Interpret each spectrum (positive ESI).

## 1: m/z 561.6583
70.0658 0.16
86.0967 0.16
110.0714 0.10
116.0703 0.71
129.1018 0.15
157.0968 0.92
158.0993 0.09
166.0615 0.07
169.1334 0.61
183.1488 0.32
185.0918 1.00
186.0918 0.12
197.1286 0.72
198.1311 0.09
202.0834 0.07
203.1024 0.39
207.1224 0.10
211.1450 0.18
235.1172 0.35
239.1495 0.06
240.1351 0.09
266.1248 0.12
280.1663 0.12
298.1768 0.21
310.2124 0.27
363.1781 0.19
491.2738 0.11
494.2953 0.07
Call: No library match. No confident formula. Low-mass fragments fit 116.0703 C5H10NO2+, 86.0967 C5H12N+, 70.0658 C4H8N+. It comes off at 3.7 min.

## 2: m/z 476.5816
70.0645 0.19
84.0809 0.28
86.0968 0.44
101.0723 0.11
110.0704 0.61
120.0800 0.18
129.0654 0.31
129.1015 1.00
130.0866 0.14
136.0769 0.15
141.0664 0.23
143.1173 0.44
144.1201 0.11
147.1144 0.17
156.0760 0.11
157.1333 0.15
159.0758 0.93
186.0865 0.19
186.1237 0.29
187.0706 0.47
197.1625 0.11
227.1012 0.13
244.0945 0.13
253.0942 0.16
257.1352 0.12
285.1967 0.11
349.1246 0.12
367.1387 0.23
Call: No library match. No confident formula. Low-mass fragments fit 130.0866 C6H12NO2+, 120.0800 C8H10N+, 86.0968 C5H12N+, 84.0809 C5H10N+, 70.0645 C4H8N+. It comes off at 3.7 min.

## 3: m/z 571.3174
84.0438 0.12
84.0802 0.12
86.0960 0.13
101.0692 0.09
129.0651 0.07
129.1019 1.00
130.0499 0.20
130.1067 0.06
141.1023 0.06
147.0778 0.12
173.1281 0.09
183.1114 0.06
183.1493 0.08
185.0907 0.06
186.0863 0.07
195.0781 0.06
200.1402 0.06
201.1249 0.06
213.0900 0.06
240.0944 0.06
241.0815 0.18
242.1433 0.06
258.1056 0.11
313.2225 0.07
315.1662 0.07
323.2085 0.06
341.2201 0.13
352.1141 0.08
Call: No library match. No confident formula. Low-mass fragments fit 141.1023 C7H13N2O+, 130.0499 C5H8NO3+, 129.0651 C5H9N2O2+, 86.0960 C5H12N+, 84.0802 C5H10N+, 84.0438 C4H6NO+. It comes off at 3.6 min.

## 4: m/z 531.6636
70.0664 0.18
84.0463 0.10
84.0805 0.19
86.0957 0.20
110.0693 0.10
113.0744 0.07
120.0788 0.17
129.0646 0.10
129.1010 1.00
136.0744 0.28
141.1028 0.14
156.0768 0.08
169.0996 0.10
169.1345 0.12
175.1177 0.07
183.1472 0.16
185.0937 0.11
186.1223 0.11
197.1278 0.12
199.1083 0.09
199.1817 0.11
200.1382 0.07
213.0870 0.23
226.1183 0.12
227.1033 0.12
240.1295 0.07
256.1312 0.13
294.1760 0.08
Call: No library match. No confident formula. Low-mass fragments fit 141.1028 C7H13N2O+, 86.0957 C5H12N+, 84.0805 C5H10N+. It comes off at 3.9 min.

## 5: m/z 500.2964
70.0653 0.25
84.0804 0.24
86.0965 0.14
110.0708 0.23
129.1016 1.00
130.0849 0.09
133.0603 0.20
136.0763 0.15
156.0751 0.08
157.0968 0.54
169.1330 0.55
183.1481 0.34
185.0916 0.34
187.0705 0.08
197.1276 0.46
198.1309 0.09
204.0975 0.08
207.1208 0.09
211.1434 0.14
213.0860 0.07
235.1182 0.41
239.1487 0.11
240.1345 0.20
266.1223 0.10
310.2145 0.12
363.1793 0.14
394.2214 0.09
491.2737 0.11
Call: Tentative composition C29H42NO6+. This spectrum alone may not be enough to confirm it. Some main peaks are unassigned, so the spectrum may be mixed. It comes off at 3.7 min.

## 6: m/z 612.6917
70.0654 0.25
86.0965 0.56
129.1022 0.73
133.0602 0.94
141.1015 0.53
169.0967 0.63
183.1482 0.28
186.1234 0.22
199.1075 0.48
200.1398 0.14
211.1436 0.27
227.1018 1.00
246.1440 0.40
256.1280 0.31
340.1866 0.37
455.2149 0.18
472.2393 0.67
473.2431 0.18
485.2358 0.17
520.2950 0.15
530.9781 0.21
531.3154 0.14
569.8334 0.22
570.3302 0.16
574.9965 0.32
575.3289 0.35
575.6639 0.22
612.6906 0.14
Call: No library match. No confident formula. Low-mass fragments fit 86.0965 C5H12N+, 70.0654 C4H8N+. It comes off at 3.9 min.

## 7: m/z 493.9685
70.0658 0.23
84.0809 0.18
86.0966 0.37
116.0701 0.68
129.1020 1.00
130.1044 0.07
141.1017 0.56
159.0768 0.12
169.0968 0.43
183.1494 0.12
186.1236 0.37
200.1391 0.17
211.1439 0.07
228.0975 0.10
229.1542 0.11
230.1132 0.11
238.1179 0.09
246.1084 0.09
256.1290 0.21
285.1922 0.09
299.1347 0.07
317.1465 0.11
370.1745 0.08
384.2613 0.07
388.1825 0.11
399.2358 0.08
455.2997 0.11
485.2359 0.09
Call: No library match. No confident formula. Low-mass fragments fit 116.0701 C5H10NO2+, 86.0966 C5H12N+, 84.0809 C5H10N+, 70.0658 C4H8N+. It comes off at 3.7 min.

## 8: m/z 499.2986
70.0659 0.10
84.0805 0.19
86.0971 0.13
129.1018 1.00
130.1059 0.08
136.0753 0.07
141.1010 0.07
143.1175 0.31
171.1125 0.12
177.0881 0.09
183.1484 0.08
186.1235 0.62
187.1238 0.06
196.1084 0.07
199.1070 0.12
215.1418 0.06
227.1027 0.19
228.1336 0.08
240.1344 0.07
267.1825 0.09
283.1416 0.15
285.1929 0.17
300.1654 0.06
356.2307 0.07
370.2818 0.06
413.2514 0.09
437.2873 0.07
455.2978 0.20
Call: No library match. No confident formula. Low-mass fragments fit 86.0971 C5H12N+, 84.0805 C5H10N+, 70.0659 C4H8N+. It comes off at 3.8 min.

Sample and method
Source given for the study: food metagenome
MS platform: maXis
Study design: Untargeted LC-MS/MS foodomics survey of many different foods (plants, meats, fish, teas, nuts) extracted with ethanol. Each sample is a different food item, so the design is a catalogue of food types rather than an intervention.
Sample: setting: food; extract: ethanol; method: C18 RP-UHPLC, positive mode, Bruker maXis Impact; material: boneless chuck roast; food type: Chuck_roast_raw
Project: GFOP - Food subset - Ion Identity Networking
